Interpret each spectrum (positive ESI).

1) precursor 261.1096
strong (>30%): 261.1099 [precursor]
medium (5-30%): 109.1012 [C8H13+] 155.1067 [C9H15O2+] 173.1174 [C9H17O3+ (C4HNaO lost)] 229.1436
weak (<5%): 75.0444 [C3H7O2+] 81.0701 [C6H9+] 83.0857 [C6H11+] 91.0542 [C7H7+] 93.0699 [C7H9+] 95.0857 [C7H11+] 97.0648 [C6H9O+] 99.0805 [C6H11O+] 119.0855 [C9H11+] 121.1012 [C9H13+] 127.0753 [C7H11O2+] 133.1013 [C10H13+] 137.0962 [C9H13O+] 139.1118 [C9H15O+] 141.0911 [C8H13O2+] 161.0960 [C11H13O+] 163.0753 [C10H11O2+ (C3H7NaO2 lost)] 179.1064 [C11H15O2+ (C2H3NaO2 lost)] 187.1327 201.0903 [C13H13O2+ (H5NaO2 lost)] 201.1274 243.1003 [C13H16NaO3+ (H2O lost)] 243.1375
ID: Likely formula C13H18O4 ([M+Na]+, ion C13H18NaO4+). A better scan would help confirm this. Estimated probability 0.82. RT 435 s.

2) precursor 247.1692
strong (>30%): 109.0648 [C7H9O+] 124.0869 137.0961 [C9H13O+] 139.1118 [C9H15O+] 159.1169 [C12H15+ (C4H8O2 lost)] 205.1588 [C14H21O+ (C2H2O lost)] 247.1695 [precursor]
medium (5-30%): 79.0544 [C6H7+] 81.0700 [C6H9+] 93.0700 [C7H9+] 95.0854 [C7H11+] 97.0648 [C6H9O+] 107.0856 [C8H11+] 119.0856 [C9H11+] 121.1012 [C9H13+] 123.0803 [C8H11O+] 131.0856 [C10H11+] 133.1012 [C10H13+] 138.1039 145.1012 [C11H13+] 173.0960 [C12H13O+ (C4H10O lost)] 177.1274 [C12H17O+ (C4H6O lost)] 187.1117 [C13H15O+ (C3H8O lost)] 187.1476 [C14H19+ (C2H4O2 lost)] 205.1224 [C13H17O2+ (C3H6 lost)] 219.1741 [C15H23O+ (CO lost)] 229.1233 229.1600
ID: Composition C16H23O2+; not identified further. Estimated probability 1.00. RT 435 s.

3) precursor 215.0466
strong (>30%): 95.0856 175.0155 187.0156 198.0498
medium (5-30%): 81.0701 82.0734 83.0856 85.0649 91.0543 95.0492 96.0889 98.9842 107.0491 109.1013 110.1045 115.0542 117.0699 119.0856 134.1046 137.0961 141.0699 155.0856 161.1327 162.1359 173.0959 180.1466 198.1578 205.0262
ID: Losses from the precursor: C2H4 to 187.0156, H3PO4 to 117.0699. Low-mass fragments fit 119.0856 C9H11+, 117.0699 C9H9+, 115.0542 C9H7+, 107.0491 C7H7O+, 95.0856 C7H11+, 95.0492 C6H7O+, 91.0543 C7H7+, 85.0649 C5H9O+, 83.0856 C6H11+, 81.0701 C6H9+. No confident formula. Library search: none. RT 436 s.

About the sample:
Source given for the study: environmental samples
Mass spectrometer: Q Exactive
Study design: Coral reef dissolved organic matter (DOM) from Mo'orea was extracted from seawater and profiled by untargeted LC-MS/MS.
Setting: coral reef, Mo'orea
Material: seawater DOM (PPL extract)
Method: Q Exactive LC-MS/MS, PPL extract
Title: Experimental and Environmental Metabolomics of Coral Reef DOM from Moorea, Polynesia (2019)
